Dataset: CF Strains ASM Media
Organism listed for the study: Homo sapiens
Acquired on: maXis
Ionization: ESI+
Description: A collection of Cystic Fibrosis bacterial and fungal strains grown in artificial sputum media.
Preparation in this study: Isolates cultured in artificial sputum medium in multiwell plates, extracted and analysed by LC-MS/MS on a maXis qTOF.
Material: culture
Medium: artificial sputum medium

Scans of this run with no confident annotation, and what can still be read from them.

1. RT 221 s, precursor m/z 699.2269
vs, >70%: m/z 160.0434 [C6H10NO2S+]
s, 30-70%: m/z 350.1160
m, 10-30%: m/z 136.0794 [C5H14NOS+], 161.0451, 244.1363 [C12H22NO2S+], 169.1335 [C9H17N2O+], 279.1147, 388.2573, 302.1699, 329.9016, 436.6902, 191.0780 [C5H11N4O4+], 284.1620, 129.1044, 293.1111, 298.1764 [C14H24N3O4+], 84.0794, 314.1362, 201.1210, 394.0838, 171.0753, 341.1635
Assignment: Tentatively CC1(C)SC(C(NC(=O)C(N)c2ccccc2)C(=O)NC(C(=O)NC2C(=O)N3C2SC(C)(C)C3C(=O)O)c2ccccc2)NC1C(=O)O or a related isomer (C32H38N6O8S2, [M+H]+).
Possible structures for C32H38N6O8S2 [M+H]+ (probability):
- 0.69 CC1(C)SC(C(NC(=O)C(N)c2ccccc2)C(=O)NC(C(=O)NC2C(=O)N3C2SC(C)(C)C3C(=O)O)c2ccccc2)NC1C(=O)O
- 0.31 something else

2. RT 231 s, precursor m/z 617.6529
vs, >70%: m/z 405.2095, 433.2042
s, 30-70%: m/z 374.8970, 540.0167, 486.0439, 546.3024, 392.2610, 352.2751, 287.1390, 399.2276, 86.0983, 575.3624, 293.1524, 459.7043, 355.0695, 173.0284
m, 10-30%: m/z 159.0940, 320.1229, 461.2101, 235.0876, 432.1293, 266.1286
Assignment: No formula scored well. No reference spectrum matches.

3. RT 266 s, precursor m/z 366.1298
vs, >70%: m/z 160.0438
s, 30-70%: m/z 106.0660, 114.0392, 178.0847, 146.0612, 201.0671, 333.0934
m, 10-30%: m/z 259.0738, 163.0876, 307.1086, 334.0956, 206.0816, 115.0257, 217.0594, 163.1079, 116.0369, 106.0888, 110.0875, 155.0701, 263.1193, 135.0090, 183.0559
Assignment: Low-mass fragments fit 106.0660 C7H8N+. No formula scored well. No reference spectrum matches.

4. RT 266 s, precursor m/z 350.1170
vs, >70%: m/z 160.0438 [C6H10NO2S+ loss of C10H10N2O2]
s, 30-70%: m/z 114.0386 [C5H8NS+], 106.0662 [C7H8N+]
m, 10-30%: m/z 146.0618, 202.0702 [C12H12NS+ loss of C4H8N2O4], 201.0664 [C11H9N2O2+ loss of C5H11NO2S], 213.0641, 189.0655 [C10H9N2O2+ loss of C6H11NO2S], 189.1107, 259.0640, 197.0737 [C9H13N2OS+ loss of C7H7NO3], 102.8684
w, <10%: m/z 192.0855 [C11H14NS+ loss of C5H6N2O4], 155.0629 [C7H11N2S+ loss of C9H9NO4], 171.0363, 79.0533 [C6H7+], 144.0764 [C5H10N3O2+], 308.9507, 163.0848, 164.0751 [C6H14NO2S+ loss of C10H6N2O2], 241.0558, 118.0497 [C4H8NO3+]
Assignment: Tentatively Ampicillin, CC1(C)SC2C(NC(=O)C(N)c3ccccc3)C(=O)N2C1C(=O)O or a related isomer (C16H19N3O4S, [M+H]+).
Possible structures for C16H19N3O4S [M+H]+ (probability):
- 0.56 Ampicillin, CC1(C)SC2C(NC(=O)C(N)c3ccccc3)C(=O)N2C1C(=O)O
- 0.04 Penicillin T, CC1(C)SC2C(NC(=O)Cc3ccc(N)cc3)C(=O)N2C1C(=O)O
- 0.03 CC1(C)SC(C2NC(=O)C(c3ccccc3)NC2=O)NC1C(=O)O
- 0.37 something else

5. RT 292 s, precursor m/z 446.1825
vs, >70%: m/z 171.0920 [C11H11N2+]
s, 30-70%: m/z 199.0874 [C12H11N2O+]
m, 10-30%: m/z 230.0968 [C17H12N+], 213.1006, 202.1289, 359.2411, 109.0659 [C7H9O+], 120.0822 [C8H10N+], 105.0594, 102.0936, 232.8799, 141.0929, 172.0984 [C8H14NO3+], 84.0941
w, <10%: m/z 154.0671, 143.1736, 247.0617, 210.0618 [C7H8N5O3+], 218.1298 [C12H16N3O+], 231.0885 [C11H11N4O2+], 292.9447, 188.0844
Assignment: [M+H]+ of C24H23N5O4, probably Fumiquinazoline a, CC1NC2N(C1=O)c1ccccc1C2(O)CC1C(O)=NC(C)c2nc3ccccc3c(=O)n21.
Possible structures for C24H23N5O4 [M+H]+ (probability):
- 0.80 Fumiquinazoline a, CC1NC2N(C1=O)c1ccccc1C2(O)CC1C(O)=NC(C)c2nc3ccccc3c(=O)n21
- 0.10 CC1=NC(O)C(CC2(O)c3ccccc3N3C(=O)C(C)NC32)n2c1nc1ccccc1c2=O
- 0.10 something else

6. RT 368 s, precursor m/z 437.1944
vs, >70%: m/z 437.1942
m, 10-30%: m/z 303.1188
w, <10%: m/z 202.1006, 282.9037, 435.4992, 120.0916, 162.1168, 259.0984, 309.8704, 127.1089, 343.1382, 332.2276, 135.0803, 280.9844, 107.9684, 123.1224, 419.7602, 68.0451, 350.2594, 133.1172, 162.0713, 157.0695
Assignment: Tentative composition C24H30NaO6+.

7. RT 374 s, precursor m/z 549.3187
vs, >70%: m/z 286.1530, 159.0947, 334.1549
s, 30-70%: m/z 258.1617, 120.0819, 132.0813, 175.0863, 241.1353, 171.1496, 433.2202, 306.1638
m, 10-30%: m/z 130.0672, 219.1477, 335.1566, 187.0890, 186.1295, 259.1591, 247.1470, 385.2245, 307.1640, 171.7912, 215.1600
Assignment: Low-mass fragments fit 132.0813 C9H10N+, 120.0819 C8H10N+. Possible markers: 120.0819 (phenylalanine immonium). No formula scored well. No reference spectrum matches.

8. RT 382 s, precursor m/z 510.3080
vs, >70%: m/z 120.0824
s, 30-70%: m/z 219.1486 [C13H19N2O+], 247.1453 [C14H19N2O2+]
m, 10-30%: m/z 171.1505 [C9H19N2O+], 267.1490 [C17H19N2O+], 220.1519, 295.1394 [C13H19N4O4+], 346.2122 [C19H28N3O3+ loss of C9H12N2O], 199.1474 [C15H19+], 199.1779
w, <10%: m/z 268.1506, 297.1369, 102.0957, 248.1473, 62.0727, 172.1506, 121.0892, 218.0621, 273.1888, 466.4583, 350.1998 [C20H24N5O+ loss of C8H16O3], 395.2283
Assignment: Tentative composition C28H40N5O4+.

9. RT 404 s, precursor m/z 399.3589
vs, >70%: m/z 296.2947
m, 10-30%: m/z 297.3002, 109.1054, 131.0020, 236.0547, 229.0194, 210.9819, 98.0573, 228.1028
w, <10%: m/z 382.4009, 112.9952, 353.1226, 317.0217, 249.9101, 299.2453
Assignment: Ion C23H47N2O3+, likely [M+H]+ of C23H46N2O3; structure open.

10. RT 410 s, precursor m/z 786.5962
vs, >70%: m/z 184.0751 [C12H10NO+]
m, 10-30%: m/z 185.0767, 178.9431, 786.5908, 544.3836
w, <10%: m/z 763.8724, 318.1873 [C22H24NO+], 279.0953, 257.0403, 214.8979, 535.1747, 545.3348, 162.0891, 429.1141, 723.4852, 743.0079, 164.0080, 455.3294 [C26H48O4P+], 671.0259, 601.5546 [C40H73O3+ loss of C4H12NO5P], 784.6026, 312.7854
Assignment: Tentative composition C44H85NO8P+.

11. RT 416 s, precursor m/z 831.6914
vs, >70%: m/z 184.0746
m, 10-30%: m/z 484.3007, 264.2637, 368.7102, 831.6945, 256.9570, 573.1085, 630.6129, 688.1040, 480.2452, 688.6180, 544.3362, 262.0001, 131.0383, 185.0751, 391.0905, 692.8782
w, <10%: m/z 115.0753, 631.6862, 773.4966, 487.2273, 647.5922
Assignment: Tentative composition C47H96N2O7P+. This scan alone may not settle the call.

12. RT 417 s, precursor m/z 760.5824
vs, >70%: m/z 184.0757 [C12H10NO+]
m, 10-30%: m/z 760.5843 [C42H83NO8P+ (precursor)], 407.1859, 325.0279, 296.9937, 615.0164, 185.0769, 490.0619, 104.1081 [C5H14NO+], 125.0066, 164.9358, 562.4989
w, <10%: m/z 522.9756, 113.1388, 725.6676, 548.6351, 486.7758, 551.4930, 129.0526, 603.5253, 186.0724, 584.7119
Assignment: Probably PC 34:1, C42H82NO8P, as [M+H]+.

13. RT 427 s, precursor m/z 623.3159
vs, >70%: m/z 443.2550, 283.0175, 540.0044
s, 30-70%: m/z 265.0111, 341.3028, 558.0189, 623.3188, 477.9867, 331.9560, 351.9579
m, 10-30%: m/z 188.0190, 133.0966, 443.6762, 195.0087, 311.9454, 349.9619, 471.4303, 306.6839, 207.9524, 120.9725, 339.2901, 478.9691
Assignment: A weak lead: LPI 18:0, C27H53O12P, [M+Na]+.

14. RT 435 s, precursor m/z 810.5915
vs, >70%: m/z 184.0734
m, 10-30%: m/z 163.1486 [C12H19+], 810.5931 [C44H86NNaO8P+ (precursor)], 110.1084, 248.2191, 235.1331 [C14H19O3+], 89.0605, 173.0937 [C10H14NaO+], 84.0449 [C4H6NO+], 306.8684, 524.3129 [C26H48NNaO6P+], 520.2742, 380.2813 [C22H38NO4+], 552.5064, 578.5306, 121.0622 [C6H10NaO+], 546.3374, 680.9897, 793.5248, 528.3123, 207.9954, 237.1400
Assignment: Tentative composition C44H86NNaO8P+. Another ion of the same compound would help confirm this.

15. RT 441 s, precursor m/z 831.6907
vs, >70%: m/z 184.0746
m, 10-30%: m/z 831.6887 [C47H96N2O7P+ (precursor)], 630.6165 [C42H80NO2+], 252.2760, 689.6511, 185.0821 [C9H13O4+], 647.5912
w, <10%: m/z 526.2820, 265.2768, 461.3069, 308.3018, 690.6547 [C41H89NO4P+ loss of C6H7NO3], 245.2252 [C18H29+], 504.3016, 211.2074 [C14H27O+], 348.0833, 618.7352, 650.6197 [C45H80NO+ loss of C2H16NO6P], 467.7696, 552.4934, 682.5532, 264.2691 [C18H34N+]
Assignment: Ion C47H96N2O7P+, likely [M+H]+ of C47H95N2O7P; structure open. This scan alone may not settle the call.
